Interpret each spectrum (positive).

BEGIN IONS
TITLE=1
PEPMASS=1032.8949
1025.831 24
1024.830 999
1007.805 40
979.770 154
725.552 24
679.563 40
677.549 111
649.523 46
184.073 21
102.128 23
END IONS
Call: The ion is C67H118NO6+. Some main peaks are unassigned, so the spectrum may be mixed. Retention 10.4 min.

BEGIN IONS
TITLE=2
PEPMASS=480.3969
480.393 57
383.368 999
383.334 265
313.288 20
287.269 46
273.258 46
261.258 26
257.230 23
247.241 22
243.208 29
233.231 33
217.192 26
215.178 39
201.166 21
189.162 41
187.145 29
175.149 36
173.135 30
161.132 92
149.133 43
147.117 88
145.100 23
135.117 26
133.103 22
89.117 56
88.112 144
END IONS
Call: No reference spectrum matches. No formula scored well. Low-mass fragments fit 161.132 C12H17+, 147.117 C11H15+, 88.112 C5H14N+. Retention 10.9 min.

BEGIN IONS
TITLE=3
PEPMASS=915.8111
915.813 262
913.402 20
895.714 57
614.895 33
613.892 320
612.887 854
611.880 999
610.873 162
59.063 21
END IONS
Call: The ion is C57H107N2O6+. Another ion of the same compound would help confirm this. Some main peaks are unassigned, so the spectrum may be mixed. Retention 10.5 min.

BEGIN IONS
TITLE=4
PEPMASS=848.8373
848.845 999 C55H110NO4+ precursor
761.608 34
603.594 29
577.598 53
577.579 26
577.515 114
575.577 822 C39H75O2+
575.504 157
573.751 18
561.549 38
551.497 26
549.598 47 C38H77O+
549.561 632 C37H73O2+
549.483 105
533.531 20
521.528 33 C35H69O2+
519.514 22
492.402 230
492.367 28
475.299 61
419.239 29
363.186 20
363.166 24
257.246 28
251.051 32
184.075 23
END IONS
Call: Best ion formula, uncertain: C55H110NO4+. (p = 0.54). Retention 11.6 min.
Ranked candidates for C55H106O4 [M+NH4]+: 37-[(Z)-octadec-9-enoyl]oxyheptatriacontanoic acid, CCCCCCCCC=CCCCCCCCC(=O)OCCCCCCCCCCCCCCCCCCCCCCCCCCCCCCCCCCCCC(=O)O (10%) | 35-icos-13-enoyloxypentatriacontanoic acid, CCCCCCC=CCCCCCCCCCCCC(=O)OCCCCCCCCCCCCCCCCCCCCCCCCCCCCCCCCCCC(=O)O (3%) | something else (87%)

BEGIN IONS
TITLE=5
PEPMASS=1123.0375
1123.037 999 C73H136NO6+ precursor
1106.012 98 C73H133O6+
827.792 9
826.771 9
825.768 313 C55H101O4+
823.752 16 C55H99O4+
599.504 144
END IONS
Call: Best ion formula, uncertain: C73H136NO6+. Retention 12.6 min.

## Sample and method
Organism: Mus musculus
Treatment: maternal control diet plus BPA
Material: plasma
Time: 10 months
Title: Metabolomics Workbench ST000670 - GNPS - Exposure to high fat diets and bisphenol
